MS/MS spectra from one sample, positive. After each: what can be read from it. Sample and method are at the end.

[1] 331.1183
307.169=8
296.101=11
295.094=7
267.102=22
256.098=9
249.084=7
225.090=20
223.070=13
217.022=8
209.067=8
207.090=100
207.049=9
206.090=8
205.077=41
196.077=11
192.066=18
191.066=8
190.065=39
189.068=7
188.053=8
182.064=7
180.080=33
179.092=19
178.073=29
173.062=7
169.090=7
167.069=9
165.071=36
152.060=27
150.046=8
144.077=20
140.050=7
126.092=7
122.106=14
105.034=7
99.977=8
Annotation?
Best ion formula, uncertain: C18H19O6+. This scan alone may not settle the call. Much of the strong signal is not assigned to this ion. Eluted at 2.7 min.

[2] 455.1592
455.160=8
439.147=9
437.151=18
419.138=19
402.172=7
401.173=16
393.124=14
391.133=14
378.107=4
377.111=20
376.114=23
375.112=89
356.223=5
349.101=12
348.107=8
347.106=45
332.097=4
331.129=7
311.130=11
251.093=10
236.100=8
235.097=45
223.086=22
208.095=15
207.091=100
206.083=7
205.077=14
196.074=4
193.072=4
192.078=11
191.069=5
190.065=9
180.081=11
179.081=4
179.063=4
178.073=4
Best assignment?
Ion C22H24ClN6O3+, likely [M+H]+ of C22H23ClN6O3; structure open. Class: Azoles. Eluted at 2.8 min.
Candidates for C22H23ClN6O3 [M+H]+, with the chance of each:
  CC(O)CC(O)c1nc(Cl)c(CO)n1Cc1ccc(-c2ccccc2-c2nn[nH]n2)cc1 (in silico) (17%)
  not listed (83%)
Peak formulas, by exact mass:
  m/z 178.073 C6H13ClN3O+
  m/z 179.081 C9H11N2O2+
  m/z 180.081 C13H10N+
  m/z 190.065 C14H8N+
  m/z 192.078 C8H15ClNO2+
  m/z 207.091 C14H11N2+
  m/z 223.086 C14H11N2O+
  m/z 235.097 C14H11N4+
  m/z 347.106 C20H16ClN4+ (C2H8N2O3 lost)
  m/z 377.111 C16H18ClN6O3+ (C6H6 lost)
  m/z 401.173 C22H21N6O2+ (H3ClO lost)
  m/z 419.138 C22H20ClN6O+ (2 H2O lost)
  m/z 455.160 C22H24ClN6O3+ (precursor)

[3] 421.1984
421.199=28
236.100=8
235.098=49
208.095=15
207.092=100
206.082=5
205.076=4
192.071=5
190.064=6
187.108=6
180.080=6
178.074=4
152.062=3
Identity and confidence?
Ion C22H25N6O3+, likely [M+H]+ of C22H24N6O3; structure open. Eluted at 2.8 min.
Peak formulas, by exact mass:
  m/z 180.080 C13H10N+
  m/z 187.108 C8H15N2O3+
  m/z 190.064 C14H8N+
  m/z 205.076 C14H9N2+
  m/z 207.092 C14H11N2+
  m/z 235.098 C14H11N4+ (C8H14N2O3 lost)
  m/z 421.199 C22H25N6O3+ (precursor)

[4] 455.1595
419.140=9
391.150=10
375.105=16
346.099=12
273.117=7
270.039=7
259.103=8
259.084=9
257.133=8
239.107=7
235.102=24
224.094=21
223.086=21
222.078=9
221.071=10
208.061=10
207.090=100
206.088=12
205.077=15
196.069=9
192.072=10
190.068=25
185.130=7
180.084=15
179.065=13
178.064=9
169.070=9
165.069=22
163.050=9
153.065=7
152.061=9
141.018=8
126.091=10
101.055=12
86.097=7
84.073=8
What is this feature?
Best ion formula, uncertain: C22H24ClN6O3+. Eluted at 2.8 min.
Peak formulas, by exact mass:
  m/z 86.097 C5H12N+
  m/z 126.091 C7H12NO+
  m/z 165.069 C13H9+
  m/z 169.070 C6H9N4O2+
  m/z 178.064 C13H8N+
  m/z 205.077 C13H14Cl+
  m/z 208.061 C11H6N5+
  m/z 224.094 C11H15ClN3+
  m/z 239.107 C16H15O2+
  m/z 270.039 C9H9ClN5O3+ (C13H15N lost)

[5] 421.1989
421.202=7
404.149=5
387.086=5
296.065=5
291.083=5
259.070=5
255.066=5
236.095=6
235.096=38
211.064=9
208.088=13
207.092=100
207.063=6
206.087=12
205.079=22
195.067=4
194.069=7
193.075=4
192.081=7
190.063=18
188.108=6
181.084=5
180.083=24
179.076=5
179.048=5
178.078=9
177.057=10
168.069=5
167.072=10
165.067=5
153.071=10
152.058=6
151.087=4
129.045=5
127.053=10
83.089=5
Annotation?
Best ion formula, uncertain: C22H25N6O3+. This scan alone may not settle the call. Eluted at 2.8 min.
Peak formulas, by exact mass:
  m/z 151.087 C8H11N2O+
  m/z 167.072 C12H9N+•
  m/z 179.048 C13H7O+
  m/z 192.081 C14H10N+
  m/z 193.075 C13H9N2+
  m/z 194.069 C12H8N3+
  m/z 195.067 C11H7N4+
  m/z 207.092 C14H11N2+
  m/z 208.088 C15H12O+•
  m/z 235.096 C14H11N4+ (C8H14N2O3 lost)

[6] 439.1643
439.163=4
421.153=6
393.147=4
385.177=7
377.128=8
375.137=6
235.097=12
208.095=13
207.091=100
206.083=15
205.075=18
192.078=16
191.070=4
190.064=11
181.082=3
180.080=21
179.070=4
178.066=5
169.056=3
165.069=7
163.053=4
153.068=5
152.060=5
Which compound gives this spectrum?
[M+H]+ of C22H23ClN6O2; a weak lead is CC(O)CCc1nc(Cl)c(CO)n1Cc1ccc(-c2ccccc2-c2nn[nH]n2)cc1 or something close to it. Eluted at 2.8 min.
Candidates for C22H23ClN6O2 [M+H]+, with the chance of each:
  CC(O)CCc1nc(Cl)c(CO)n1Cc1ccc(-c2ccccc2-c2nn[nH]n2)cc1 (41%)
  CCCC(O)c1nc(Cl)c(CO)n1Cc1ccc(-c2ccccc2-c2nn[nH]n2)cc1 (6%)
  not listed (53%)
Peak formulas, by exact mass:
  m/z 153.068 C6H14ClO2+
  m/z 165.069 C13H9+
  m/z 180.080 C13H10N+
  m/z 190.064 C14H8N+
  m/z 192.078 C8H15ClNO2+
  m/z 205.075 C14H9N2+
  m/z 206.083 C14H10N2+•
  m/z 207.091 C14H11N2+
  m/z 235.097 C14H11N4+
  m/z 377.128 C20H18ClN6+ (C2H6O2 lost)
  m/z 385.177 C22H21N6O+ (H3ClO lost)
  m/z 421.153 C22H22ClN6O+ (H2O lost)
  m/z 439.163 C22H24ClN6O2+ (precursor)

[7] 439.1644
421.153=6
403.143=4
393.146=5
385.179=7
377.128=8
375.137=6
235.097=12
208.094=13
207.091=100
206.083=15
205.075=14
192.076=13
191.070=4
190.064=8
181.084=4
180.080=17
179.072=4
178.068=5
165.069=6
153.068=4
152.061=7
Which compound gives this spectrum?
[M+H]+ of C22H23ClN6O2; a weak lead is CC(O)CCc1nc(Cl)c(CO)n1Cc1ccc(-c2ccccc2-c2nn[nH]n2)cc1 or something close to it. Eluted at 2.8 min.
Candidates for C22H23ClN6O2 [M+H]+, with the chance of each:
  CC(O)CCc1nc(Cl)c(CO)n1Cc1ccc(-c2ccccc2-c2nn[nH]n2)cc1 (41%)
  CCCC(O)c1nc(Cl)c(CO)n1Cc1ccc(-c2ccccc2-c2nn[nH]n2)cc1 (6%)
  not listed (53%)
Peak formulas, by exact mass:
  m/z 165.069 C13H9+
  m/z 180.080 C13H10N+
  m/z 190.064 C14H8N+
  m/z 192.076 C9H10N3O2+
  m/z 205.075 C14H9N2+
  m/z 206.083 C14H10N2+•
  m/z 207.091 C14H11N2+
  m/z 235.097 C14H11N4+
  m/z 421.153 C22H22ClN6O+ (H2O lost)

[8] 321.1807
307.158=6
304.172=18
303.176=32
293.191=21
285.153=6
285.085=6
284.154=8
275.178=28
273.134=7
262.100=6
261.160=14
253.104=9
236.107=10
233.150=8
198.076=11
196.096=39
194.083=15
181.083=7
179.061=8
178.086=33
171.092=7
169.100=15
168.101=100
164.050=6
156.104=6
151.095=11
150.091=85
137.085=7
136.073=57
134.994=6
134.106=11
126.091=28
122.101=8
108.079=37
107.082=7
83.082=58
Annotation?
Best ion formula, uncertain: C17H25N2O4+. Eluted at 2.8 min.
Peak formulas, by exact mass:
  m/z 107.082 C3H11N2O2+
  m/z 126.091 C7H12NO+ (C10H13NO3 lost)
  m/z 150.091 C9H12NO+ (C8H13NO3 lost)
  m/z 168.101 C9H14NO2+ (C8H11NO2 lost)
  m/z 169.100 C13H13+ (C4H12N2O4 lost)
  m/z 171.092 C11H11N2+ (C6H14O4 lost)
  m/z 178.086 C10H12NO2+ (C7H13NO2 lost)
  m/z 196.096 C10H14NO3+ (C7H11NO lost)
  m/z 198.076 C9H12NO4+ (C8H13N lost)
  m/z 233.150 C10H21N2O4+ (C7H4 lost)
  m/z 236.107 C16H14NO+ (CH11NO3 lost)
  m/z 261.160 C15H21N2O2+ (C2H4O2 lost)

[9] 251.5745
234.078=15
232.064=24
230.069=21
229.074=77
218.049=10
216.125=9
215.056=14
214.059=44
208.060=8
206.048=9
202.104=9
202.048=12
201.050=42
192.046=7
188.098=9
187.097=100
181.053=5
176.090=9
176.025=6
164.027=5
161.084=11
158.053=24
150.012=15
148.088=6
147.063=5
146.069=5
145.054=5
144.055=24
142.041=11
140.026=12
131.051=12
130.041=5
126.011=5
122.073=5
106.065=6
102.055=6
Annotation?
No confident formula. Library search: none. Eluted at 2.9 min.

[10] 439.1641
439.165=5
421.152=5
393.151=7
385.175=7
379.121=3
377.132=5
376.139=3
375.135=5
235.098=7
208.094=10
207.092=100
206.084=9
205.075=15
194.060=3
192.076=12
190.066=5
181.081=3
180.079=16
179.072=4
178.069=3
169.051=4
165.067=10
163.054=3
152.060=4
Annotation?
[M+H]+ of C22H23ClN6O2; a weak lead is CC(O)CCc1nc(Cl)c(CO)n1Cc1ccc(-c2ccccc2-c2nn[nH]n2)cc1 or something close to it. Eluted at 2.9 min.
Candidates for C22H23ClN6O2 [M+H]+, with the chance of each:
  CC(O)CCc1nc(Cl)c(CO)n1Cc1ccc(-c2ccccc2-c2nn[nH]n2)cc1 (41%)
  CCCC(O)c1nc(Cl)c(CO)n1Cc1ccc(-c2ccccc2-c2nn[nH]n2)cc1 (6%)
  not listed (53%)
Peak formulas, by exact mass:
  m/z 165.067 C7H14ClO2+
  m/z 190.066 C14H8N+
  m/z 192.076 C9H10N3O2+
  m/z 205.075 C14H9N2+
  m/z 385.175 C22H21N6O+ (H3ClO lost)
  m/z 421.152 C22H22ClN6O+ (H2O lost)
  m/z 439.165 C22H24ClN6O2+ (precursor)

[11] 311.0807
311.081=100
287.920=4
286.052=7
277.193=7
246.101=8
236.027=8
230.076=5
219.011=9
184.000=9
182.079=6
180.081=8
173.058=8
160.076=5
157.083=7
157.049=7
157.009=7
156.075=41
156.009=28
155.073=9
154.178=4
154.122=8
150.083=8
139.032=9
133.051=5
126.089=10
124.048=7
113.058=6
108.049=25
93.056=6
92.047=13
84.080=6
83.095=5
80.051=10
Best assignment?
The ion is C12H15N4O4S+. Eluted at 2.9 min.

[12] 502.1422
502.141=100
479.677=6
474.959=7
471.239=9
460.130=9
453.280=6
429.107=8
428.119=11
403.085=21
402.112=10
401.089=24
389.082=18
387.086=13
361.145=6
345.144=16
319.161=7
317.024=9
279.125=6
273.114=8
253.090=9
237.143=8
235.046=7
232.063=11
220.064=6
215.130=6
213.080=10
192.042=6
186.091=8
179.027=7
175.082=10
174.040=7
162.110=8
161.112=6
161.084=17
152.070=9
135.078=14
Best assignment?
Best ion formula, uncertain: C22H25ClN7O3S+. This scan alone may not settle the call. Eluted at 2.9 min.
Candidates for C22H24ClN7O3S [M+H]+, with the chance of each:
  Cc1nc(Nc2ncc(C(=O)Nc3c(C)cccc3Cl)s2)cc(N2CCN(CC(=O)O)CC2)n1 (25%)
  Cc1nc(Nc2ncc(C(=O)Nc3c(C)cccc3Cl)s2)cc(N2C=C[N+]([O-])(CCO)CC2)n1 (in silico) (4%)
  not listed (71%)
Peak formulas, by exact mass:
  m/z 135.078 C7H9N3+•
  m/z 174.040 C7H4N5O+
  m/z 175.082 C5H11N4O3+
  m/z 179.027 C8H7N2OS+
  m/z 186.091 C12H12NO+
  m/z 237.143 C13H21N2S+
  m/z 317.024 C14H10ClN4OS+ (C8H15N3O2 lost)
  m/z 361.145 C21H21N4S+ (CH4ClN3O3 lost)
  m/z 389.082 C18H18ClN4O2S+ (C4H7N3O lost)
  m/z 401.089 C21H14ClN6O+ (CH11NO2S lost)
  m/z 460.130 C20H23ClN7O2S+ (C2H2O lost)
  m/z 502.141 C22H25ClN7O3S+ (precursor)

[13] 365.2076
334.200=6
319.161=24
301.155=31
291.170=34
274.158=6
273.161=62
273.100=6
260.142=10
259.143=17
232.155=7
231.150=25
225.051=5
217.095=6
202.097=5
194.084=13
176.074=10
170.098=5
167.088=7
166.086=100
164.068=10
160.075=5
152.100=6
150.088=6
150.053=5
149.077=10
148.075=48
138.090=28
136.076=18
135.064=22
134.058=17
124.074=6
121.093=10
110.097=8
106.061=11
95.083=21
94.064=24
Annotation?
Best ion formula, uncertain: C19H29N2O5+. Eluted at 2.9 min.
Peak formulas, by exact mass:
  m/z 94.064 C6H8N+
  m/z 110.097 C7H12N+
  m/z 124.074 C7H10NO+
  m/z 135.064 C5H11O4+
  m/z 136.076 C8H10NO+
  m/z 138.090 C8H12NO+
  m/z 148.075 C9H10NO+
  m/z 160.075 C10H10NO+
  m/z 166.086 C9H12NO2+ (C10H17NO3 lost)
  m/z 194.084 C13H10N2+•
  m/z 217.095 C12H13N2O2+ (C7H16O3 lost)
  m/z 225.051 C9H9N2O5+ (C10H20 lost)
  m/z 259.143 C15H19N2O2+ (C4H10O3 lost)
  m/z 291.170 C16H23N2O3+ (C3H6O2 lost)
  m/z 301.155 C17H21N2O3+ (C2H8O2 lost)

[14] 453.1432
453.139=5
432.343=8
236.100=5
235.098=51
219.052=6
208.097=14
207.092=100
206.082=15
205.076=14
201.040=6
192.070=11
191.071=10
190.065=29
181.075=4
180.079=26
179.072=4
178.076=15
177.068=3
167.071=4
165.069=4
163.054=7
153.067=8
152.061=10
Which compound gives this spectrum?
Ion C22H22ClN6O3+, likely [M+H]+ of C22H21ClN6O3; structure open. Eluted at 2.9 min.
Peak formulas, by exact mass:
  m/z 152.061 C12H8+•
  m/z 153.067 C6H14ClO2+
  m/z 163.054 C13H7+
  m/z 165.069 C13H9+
  m/z 180.079 C13H10N+
  m/z 190.065 C14H8N+
  m/z 192.070 C12H13Cl+•
  m/z 201.040 C9H5N4O2+
  m/z 453.139 C22H22ClN6O3+ (precursor)

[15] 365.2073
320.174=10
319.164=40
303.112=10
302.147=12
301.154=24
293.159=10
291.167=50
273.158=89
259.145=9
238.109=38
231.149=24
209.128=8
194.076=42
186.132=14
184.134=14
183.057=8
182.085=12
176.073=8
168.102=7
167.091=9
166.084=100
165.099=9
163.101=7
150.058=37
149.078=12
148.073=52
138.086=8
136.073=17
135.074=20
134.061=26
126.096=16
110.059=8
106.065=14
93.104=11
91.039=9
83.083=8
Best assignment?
Best ion formula, uncertain: C19H29N2O5+. This scan alone may not settle the call. Eluted at 2.9 min.

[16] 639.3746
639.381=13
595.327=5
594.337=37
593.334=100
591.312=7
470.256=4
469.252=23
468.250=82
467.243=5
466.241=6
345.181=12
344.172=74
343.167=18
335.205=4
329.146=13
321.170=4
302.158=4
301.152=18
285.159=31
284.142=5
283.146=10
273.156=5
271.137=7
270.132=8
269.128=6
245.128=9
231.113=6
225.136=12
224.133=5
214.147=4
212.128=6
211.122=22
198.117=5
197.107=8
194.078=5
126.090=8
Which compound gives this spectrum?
Ion C35H51N4O7+, likely [M+H]+ of C35H50N4O7; structure open. Class: Tetrapyrroles and derivatives. This scan alone may not settle the call. Eluted at 2.9 min.
Peak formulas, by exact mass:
  m/z 126.090 C7H12NO+
  m/z 197.107 C13H13N2+
  m/z 211.122 C14H15N2+
  m/z 225.136 C12H19NO3+•
  m/z 231.113 C13H15N2O2+
  m/z 245.128 C14H17N2O2+
  m/z 269.128 C16H17N2O2+
  m/z 270.132 C13H20NO5+
  m/z 283.146 C22H19+
  m/z 284.142 C21H18N+
  m/z 285.159 C17H21N2O2+
  m/z 301.152 C17H21N2O3+
  m/z 344.172 C19H24N2O4+•
  m/z 345.181 C19H25N2O4+
  m/z 467.243 C28H35O6+ (C7H16N4O lost)
  m/z 468.250 C26H34N3O5+ (C9H17NO2 lost)
  m/z 591.312 C33H43N4O6+ (C2H8O lost)
  m/z 593.334 C33H45N4O6+ (C2H6O lost)

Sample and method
Species: Homo sapiens
Acquired on: maXis
Run details: clinical group: liver cirrhosis; material: feces; method: reverse phase C18, ESI positive, maXis II; extract: methanol-water (1:1)
Data set: twin study
